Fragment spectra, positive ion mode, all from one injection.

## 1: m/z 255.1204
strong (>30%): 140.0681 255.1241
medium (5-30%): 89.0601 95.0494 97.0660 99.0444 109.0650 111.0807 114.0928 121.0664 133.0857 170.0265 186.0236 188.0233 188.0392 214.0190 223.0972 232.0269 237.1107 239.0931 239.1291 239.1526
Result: Neutral losses: H2O to 237.1107. Low-mass fragments fit 111.0807 C7H11O+, 99.0444 C5H7O2+, 89.0601 C4H9O2+. Retention 64 s.

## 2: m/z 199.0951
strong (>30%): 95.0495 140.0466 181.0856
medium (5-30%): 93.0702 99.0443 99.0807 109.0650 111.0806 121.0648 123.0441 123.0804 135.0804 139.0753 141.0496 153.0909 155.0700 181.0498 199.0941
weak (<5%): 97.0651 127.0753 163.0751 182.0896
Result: Ion C10H15O4+, likely [M+H]+ of C10H14O4; structure open. A better scan would help confirm this. Retention 65 s.
Peaks: 199.0941 = C10H15O4+ precursor; 181.0856 = C10H13O3+ (H2O lost); 163.0751 = C10H11O2+ (2 H2O lost); 155.0700 = C8H11O3+ (C2H4O lost); 140.0466 = C7H8O3+•; 139.0753 = C8H11O2+ (C2H4O2 lost); 123.0441 = C7H7O2+ (C3H8O2 lost); 121.0648 = C8H9O+ (C2H6O3 lost); 111.0806 = C7H11O+ (C3H4O3 lost); 109.0650 = C7H9O+ (C3H6O3 lost); 99.0807 = C6H11O+; 99.0443 = C5H7O2+; 97.0651 = C6H9O+; 95.0495 = C6H7O+; 93.0702 = C7H9+

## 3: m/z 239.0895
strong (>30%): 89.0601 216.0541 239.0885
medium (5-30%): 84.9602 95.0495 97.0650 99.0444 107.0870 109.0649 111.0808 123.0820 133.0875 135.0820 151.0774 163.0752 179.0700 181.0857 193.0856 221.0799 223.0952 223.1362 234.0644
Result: The ion is C10H16NaO5+. This ion alone may not settle the call. Retention 66 s.

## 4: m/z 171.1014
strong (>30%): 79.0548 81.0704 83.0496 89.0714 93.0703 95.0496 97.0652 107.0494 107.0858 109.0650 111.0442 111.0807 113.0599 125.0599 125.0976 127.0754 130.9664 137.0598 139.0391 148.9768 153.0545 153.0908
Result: Ion C9H15O3+, likely [M+H]+ of C9H14O3; structure open. Retention 67 s.
Peaks: 137.0598 = C8H9O2+ (CH6O lost); 127.0754 = C7H11O2+ (C2H4O lost); 125.0599 = C7H9O2+ (C2H6O lost); 113.0599 = C6H9O2+ (C3H6O lost); 111.0807 = C7H11O+ (C2H4O2 lost); 111.0442 = C6H7O2+ (C3H8O lost); 109.0650 = C7H9O+ (C2H6O2 lost); 107.0858 = C8H11+ (CH2O2 + H2O lost); 107.0494 = C7H7O+ (C2H8O2 lost); 97.0652 = C6H9O+ (C3H6O2 lost); 95.0496 = C6H7O+ (C3H8O2 lost); 93.0703 = C7H9+ (C2H6O3 lost); 83.0496 = C5H7O+ (C4H8O2 lost); 81.0704 = C6H9+ (C3H6O3 lost); 79.0548 = C6H7+ (C3H8O3 lost)

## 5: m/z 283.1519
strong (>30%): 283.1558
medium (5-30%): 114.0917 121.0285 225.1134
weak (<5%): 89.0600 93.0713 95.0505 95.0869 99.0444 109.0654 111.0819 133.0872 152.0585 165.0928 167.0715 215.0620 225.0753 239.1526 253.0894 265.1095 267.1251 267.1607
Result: Low-mass fragments fit 114.0917 C6H12NO+, 99.0444 C5H7O2+, 89.0600 C4H9O2+. Retention 68 s.

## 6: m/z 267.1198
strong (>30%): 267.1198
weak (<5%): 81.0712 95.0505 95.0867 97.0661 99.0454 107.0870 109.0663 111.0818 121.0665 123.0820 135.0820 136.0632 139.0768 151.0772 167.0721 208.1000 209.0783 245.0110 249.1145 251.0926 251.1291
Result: Unassigned. Retention 68 s.

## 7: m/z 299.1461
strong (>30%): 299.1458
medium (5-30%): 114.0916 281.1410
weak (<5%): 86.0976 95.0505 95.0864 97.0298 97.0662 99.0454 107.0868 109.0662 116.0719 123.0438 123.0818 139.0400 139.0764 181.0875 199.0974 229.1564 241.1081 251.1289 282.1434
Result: Ion formula probably C13H24NaO6+. A better scan would help confirm this. Retention 69 s.

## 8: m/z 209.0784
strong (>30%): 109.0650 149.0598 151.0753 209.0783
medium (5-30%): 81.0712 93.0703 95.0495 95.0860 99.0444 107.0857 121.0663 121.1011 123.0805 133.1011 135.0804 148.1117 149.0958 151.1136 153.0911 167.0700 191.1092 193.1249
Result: Ion formula probably C9H14NaO4+. Possibly formed in the source. Retention 69 s.
Peaks: 209.0783 = C9H14NaO4+ precursor; 167.0700 = C9H11O3+ (H3NaO lost); 151.0753 = C9H11O2+ (H3NaO2 lost); 149.0598 = C9H9O2+ (H5NaO2 lost); 109.0650 = C7H9O+; 107.0857 = C8H11+; 99.0444 = C5H7O2+; 95.0860 = C7H11+; 95.0495 = C6H7O+; 93.0703 = C7H9+

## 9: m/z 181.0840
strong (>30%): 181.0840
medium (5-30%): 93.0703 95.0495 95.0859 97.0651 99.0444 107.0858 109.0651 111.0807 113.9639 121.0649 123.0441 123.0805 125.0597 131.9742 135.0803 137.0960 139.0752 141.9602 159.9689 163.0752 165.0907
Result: Ion formula probably C8H14NaO3+. This spectrum alone may not be enough to confirm it. Retention 69 s.
Peaks: 181.0840 = C8H14NaO3+ precursor; 139.0752 = C8H11O2+ (H3NaO lost); 125.0597 = C7H9O2+ (CH5NaO lost); 121.0649 = C8H9O+ (H5NaO2 lost); 111.0807 = C7H11O+ (CH3NaO2 lost); 109.0651 = C7H9O+ (CH5NaO2 lost); 107.0858 = C8H11+ (H3NaO3 lost); 99.0444 = C5H7O2+ (C3H7NaO lost); 97.0651 = C6H9O+ (C2H5NaO2 lost); 95.0859 = C7H11+ (CH3NaO3 lost); 95.0495 = C6H7O+ (C2H7NaO2 lost); 93.0703 = C7H9+ (CH5NaO3 lost)

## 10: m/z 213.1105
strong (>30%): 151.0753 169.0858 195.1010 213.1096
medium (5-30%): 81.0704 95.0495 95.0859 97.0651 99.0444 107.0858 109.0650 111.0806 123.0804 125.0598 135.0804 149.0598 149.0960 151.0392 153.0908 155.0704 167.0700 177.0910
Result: Ion formula probably C9H18NaO4+. This spectrum alone may not be enough to confirm it. Retention 70 s.

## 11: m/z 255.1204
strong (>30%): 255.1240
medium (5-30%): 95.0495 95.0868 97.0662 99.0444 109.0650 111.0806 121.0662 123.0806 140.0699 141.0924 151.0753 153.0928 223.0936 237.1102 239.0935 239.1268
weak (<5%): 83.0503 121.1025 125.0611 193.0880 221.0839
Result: Neutral losses: H2O to 237.1102, CH4O to 223.0936. Low-mass fragments fit 111.0806 C7H11O+, 99.0444 C5H7O2+. Retention 70 s.

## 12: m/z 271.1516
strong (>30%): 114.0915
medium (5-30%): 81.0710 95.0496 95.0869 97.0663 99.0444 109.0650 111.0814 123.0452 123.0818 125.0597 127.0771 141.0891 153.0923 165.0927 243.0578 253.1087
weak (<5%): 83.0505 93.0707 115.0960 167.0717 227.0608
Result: Likely inorganic or metal-containing ion. A better scan would help confirm this. Retention 70 s.

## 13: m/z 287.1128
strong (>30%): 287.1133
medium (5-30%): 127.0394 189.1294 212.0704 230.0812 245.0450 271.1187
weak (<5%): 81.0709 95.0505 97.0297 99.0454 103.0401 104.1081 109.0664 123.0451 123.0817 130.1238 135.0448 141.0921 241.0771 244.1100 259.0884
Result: Ion formula probably C13H19O7+. A better scan would help confirm this. Retention 72 s.

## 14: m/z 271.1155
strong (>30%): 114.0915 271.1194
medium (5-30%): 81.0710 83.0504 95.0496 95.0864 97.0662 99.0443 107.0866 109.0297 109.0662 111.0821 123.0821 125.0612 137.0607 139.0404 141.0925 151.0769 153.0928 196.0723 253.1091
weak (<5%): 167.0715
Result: Low-mass fragments fit 114.0915 C6H12NO+, 99.0443 C5H7O2+, 95.0496 C6H7O+. Retention 73 s.

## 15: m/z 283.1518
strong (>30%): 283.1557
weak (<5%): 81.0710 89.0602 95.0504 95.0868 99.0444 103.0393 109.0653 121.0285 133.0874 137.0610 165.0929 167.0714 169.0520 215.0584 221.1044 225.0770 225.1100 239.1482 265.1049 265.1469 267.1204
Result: Low-mass fragments fit 103.0393 C4H7O3+, 99.0444 C5H7O2+, 89.0602 C4H9O2+. Retention 73 s.

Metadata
Source given for the study: drinking fountain
MS platform: Q Exactive
Preparation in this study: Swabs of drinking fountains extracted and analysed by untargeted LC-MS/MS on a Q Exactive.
Setting: public drinking fountain
Material: drinking fountain swab
Study: Wide MS Course Human Habitat Group 5
Accession: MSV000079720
